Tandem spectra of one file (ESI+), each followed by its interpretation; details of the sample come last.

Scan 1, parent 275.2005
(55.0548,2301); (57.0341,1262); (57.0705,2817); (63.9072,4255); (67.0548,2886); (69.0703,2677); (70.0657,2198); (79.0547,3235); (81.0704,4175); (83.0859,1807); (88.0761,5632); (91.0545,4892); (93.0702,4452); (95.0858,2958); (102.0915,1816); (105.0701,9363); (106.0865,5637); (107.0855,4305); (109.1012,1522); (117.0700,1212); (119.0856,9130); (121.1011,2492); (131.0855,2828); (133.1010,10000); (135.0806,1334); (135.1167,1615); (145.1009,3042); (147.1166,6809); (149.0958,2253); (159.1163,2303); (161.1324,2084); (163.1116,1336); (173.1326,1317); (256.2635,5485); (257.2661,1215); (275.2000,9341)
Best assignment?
Fragments with one fitting formula: 173.1326 C13H17+, 161.1324 C12H17+, 147.1166 C11H15+, 145.1009 C11H13+, 135.0806 C9H11O+, 131.0855 C10H11+, 119.0856 C9H11+, 117.0700 C9H9+, 109.1012 C8H13+, 107.0855 C8H11+, 105.0701 C8H9+, 95.0858 C7H11+, 93.0702 C7H9+, 91.0545 C7H7+, 83.0859 C6H11+, 81.0704 C6H9+, 79.0547 C6H7+, 70.0657 C4H8N+, 69.0703 C5H9+, 67.0548 C5H7+, 57.0705 C4H9+, 57.0341 C3H5O+, 55.0548 C4H7+. Possible markers: 91.0545 (benzyl or tropylium), 70.0657 (proline immonium). tR 4.3 min.

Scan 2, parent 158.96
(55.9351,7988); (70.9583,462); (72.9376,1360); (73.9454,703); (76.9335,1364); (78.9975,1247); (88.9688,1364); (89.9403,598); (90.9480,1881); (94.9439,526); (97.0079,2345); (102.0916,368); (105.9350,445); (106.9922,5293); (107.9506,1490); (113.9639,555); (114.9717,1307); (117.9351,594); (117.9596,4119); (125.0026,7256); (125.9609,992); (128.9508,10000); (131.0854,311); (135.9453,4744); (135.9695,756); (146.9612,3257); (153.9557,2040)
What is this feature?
Reads as inorganic or metal-containing ion. Estimated probability 0.80. tR 4.3 min.

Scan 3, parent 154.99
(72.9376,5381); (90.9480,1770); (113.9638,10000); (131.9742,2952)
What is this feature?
Reads as inorganic or metal-containing ion. Estimated probability 0.80. tR 4.3 min.

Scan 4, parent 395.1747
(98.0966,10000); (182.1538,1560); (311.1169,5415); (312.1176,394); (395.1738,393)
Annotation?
Fragments with one fitting formula: 98.0966 C6H12N+. tR 4.3 min.

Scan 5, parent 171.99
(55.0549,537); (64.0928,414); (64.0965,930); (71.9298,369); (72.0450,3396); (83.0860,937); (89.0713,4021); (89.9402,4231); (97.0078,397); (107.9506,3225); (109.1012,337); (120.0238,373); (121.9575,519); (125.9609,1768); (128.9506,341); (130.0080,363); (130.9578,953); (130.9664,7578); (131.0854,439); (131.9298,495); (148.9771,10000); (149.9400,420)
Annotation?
Reads as inorganic or metal-containing ion. Estimated probability 0.80. tR 4.3 min.

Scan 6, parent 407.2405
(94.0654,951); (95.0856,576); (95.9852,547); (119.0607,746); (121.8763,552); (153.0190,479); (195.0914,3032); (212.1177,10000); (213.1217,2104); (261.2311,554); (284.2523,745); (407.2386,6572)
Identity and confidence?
Fragments with one fitting formula: 119.0607 C7H7N2+, 95.0856 C7H11+, 94.0654 C6H8N+. tR 4.4 min.

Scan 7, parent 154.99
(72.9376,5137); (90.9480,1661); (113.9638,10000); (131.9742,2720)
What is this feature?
Reads as inorganic or metal-containing ion. Estimated probability 0.80. tR 4.3 min.

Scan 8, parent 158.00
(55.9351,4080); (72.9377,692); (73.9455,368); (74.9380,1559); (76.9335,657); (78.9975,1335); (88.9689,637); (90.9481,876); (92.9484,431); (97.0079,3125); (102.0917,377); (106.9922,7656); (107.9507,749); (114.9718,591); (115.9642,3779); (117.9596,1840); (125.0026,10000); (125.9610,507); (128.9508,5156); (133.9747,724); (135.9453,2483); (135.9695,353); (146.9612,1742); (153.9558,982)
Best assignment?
Reads as inorganic or metal-containing ion. Estimated probability 0.80. tR 4.3 min.

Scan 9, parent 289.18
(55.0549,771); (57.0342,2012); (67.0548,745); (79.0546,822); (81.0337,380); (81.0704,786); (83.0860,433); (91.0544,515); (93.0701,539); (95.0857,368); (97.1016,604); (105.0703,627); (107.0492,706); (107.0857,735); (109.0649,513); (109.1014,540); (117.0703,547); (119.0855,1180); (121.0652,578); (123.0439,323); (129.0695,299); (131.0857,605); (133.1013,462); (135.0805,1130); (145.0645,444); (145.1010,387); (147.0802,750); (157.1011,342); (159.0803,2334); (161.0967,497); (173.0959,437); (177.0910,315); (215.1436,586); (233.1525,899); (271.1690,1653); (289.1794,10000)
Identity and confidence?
Fragments with one fitting formula: 157.1011 C12H13+, 145.1010 C11H13+, 135.0805 C9H11O+, 131.0857 C10H11+, 129.0695 C10H9+, 123.0439 C7H7O2+, 121.0652 C8H9O+, 119.0855 C9H11+, 117.0703 C9H9+, 109.1014 C8H13+, 109.0649 C7H9O+, 107.0857 C8H11+, 107.0492 C7H7O+, 105.0703 C8H9+, 97.1016 C7H13+, 95.0857 C7H11+, 93.0701 C7H9+, 91.0544 C7H7+, 83.0860 C6H11+, 81.0704 C6H9+, 81.0337 C5H5O+, 79.0546 C6H7+, 67.0548 C5H7+, 57.0342 C3H5O+, 55.0549 C4H7+. Possible markers: 91.0544 (benzyl or tropylium). tR 4.3 min.

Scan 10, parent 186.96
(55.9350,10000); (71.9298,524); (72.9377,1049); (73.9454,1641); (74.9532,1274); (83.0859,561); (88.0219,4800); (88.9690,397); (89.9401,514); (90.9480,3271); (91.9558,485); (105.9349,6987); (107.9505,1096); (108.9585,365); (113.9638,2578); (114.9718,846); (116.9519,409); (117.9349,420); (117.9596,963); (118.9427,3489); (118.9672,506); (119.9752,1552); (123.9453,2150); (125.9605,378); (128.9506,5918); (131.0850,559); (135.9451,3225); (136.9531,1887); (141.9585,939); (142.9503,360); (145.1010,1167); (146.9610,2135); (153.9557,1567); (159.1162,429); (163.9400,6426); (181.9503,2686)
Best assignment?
Reads as inorganic or metal-containing ion. Estimated probability 0.80. tR 4.4 min.

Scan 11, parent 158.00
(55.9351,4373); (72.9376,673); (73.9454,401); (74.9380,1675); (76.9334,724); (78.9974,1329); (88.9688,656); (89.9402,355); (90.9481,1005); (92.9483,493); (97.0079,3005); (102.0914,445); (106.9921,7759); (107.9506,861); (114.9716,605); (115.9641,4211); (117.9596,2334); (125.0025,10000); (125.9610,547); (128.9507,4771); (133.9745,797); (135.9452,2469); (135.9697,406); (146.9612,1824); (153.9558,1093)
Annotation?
Reads as inorganic or metal-containing ion. Estimated probability 0.80. tR 4.3 min.

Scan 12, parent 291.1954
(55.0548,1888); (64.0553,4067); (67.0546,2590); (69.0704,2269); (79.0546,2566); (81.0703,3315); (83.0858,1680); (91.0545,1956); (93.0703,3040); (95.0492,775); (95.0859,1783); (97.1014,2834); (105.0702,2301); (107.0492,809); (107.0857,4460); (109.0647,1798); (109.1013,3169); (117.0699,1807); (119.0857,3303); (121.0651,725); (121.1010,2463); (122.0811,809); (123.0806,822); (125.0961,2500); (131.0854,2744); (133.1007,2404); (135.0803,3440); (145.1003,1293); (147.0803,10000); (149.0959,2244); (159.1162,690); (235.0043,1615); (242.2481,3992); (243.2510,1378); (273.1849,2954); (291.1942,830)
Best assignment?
Fragments with one fitting formula: 135.0803 C9H11O+, 131.0854 C10H11+, 125.0961 C8H13O+, 123.0806 C8H11O+, 121.0651 C8H9O+, 119.0857 C9H11+, 117.0699 C9H9+, 109.1013 C8H13+, 109.0647 C7H9O+, 107.0857 C8H11+, 107.0492 C7H7O+, 105.0702 C8H9+, 97.1014 C7H13+, 95.0859 C7H11+, 95.0492 C6H7O+, 93.0703 C7H9+, 91.0545 C7H7+, 83.0858 C6H11+, 81.0703 C6H9+, 79.0546 C6H7+, 69.0704 C5H9+, 67.0546 C5H7+, 55.0548 C4H7+. Possible markers: 91.0545 (benzyl or tropylium). tR 4.4 min.

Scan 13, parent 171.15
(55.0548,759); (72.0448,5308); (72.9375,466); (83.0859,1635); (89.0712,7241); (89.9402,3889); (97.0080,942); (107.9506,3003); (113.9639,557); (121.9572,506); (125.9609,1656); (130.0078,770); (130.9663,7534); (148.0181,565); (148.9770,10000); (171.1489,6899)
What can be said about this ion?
Fragments with one fitting formula: 89.0712 C3H9N2O+, 83.0859 C6H11+, 72.0448 C3H6NO+, 55.0548 C4H7+. tR 4.4 min.

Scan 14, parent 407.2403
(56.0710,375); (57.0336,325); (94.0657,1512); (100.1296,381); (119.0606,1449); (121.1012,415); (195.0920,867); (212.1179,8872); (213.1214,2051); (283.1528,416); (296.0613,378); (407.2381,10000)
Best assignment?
Fragments with one fitting formula: 119.0606 C7H7N2+, 94.0657 C6H8N+. tR 4.3 min.

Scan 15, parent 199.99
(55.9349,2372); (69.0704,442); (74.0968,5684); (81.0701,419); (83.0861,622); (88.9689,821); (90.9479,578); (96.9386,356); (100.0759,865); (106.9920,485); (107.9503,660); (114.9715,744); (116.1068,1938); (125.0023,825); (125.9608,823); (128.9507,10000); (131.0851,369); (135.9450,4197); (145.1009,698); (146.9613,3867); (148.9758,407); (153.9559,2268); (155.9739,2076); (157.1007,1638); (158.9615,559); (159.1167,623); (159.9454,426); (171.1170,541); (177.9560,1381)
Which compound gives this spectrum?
Probably not a sample metabolite as such: iron adduct ion, FeC4H13O3Cl+. Estimated probability 0.94. tR 4.3 min.

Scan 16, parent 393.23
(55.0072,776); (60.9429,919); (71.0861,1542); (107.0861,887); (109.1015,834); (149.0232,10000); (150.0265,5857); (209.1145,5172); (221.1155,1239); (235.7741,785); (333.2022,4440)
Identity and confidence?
Fragments with one fitting formula: 109.1015 C8H13+, 107.0861 C8H11+, 71.0861 C5H11+. tR 4.3 min.

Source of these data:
Species: Euphorbiaceae
Mass spectrometer: Q-Exactive Plus
Study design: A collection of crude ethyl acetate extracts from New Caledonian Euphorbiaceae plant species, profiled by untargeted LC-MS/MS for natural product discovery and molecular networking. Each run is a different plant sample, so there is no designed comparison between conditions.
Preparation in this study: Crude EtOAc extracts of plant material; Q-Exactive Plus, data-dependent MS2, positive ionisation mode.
Material: plant crude extract
Setting: New Caledonia
Method: Q-Exactive Plus, ddMS2, positive mode
Extract: ethyl acetate
Dataset: New Caledonian Euphorbiaceae part1
Accession: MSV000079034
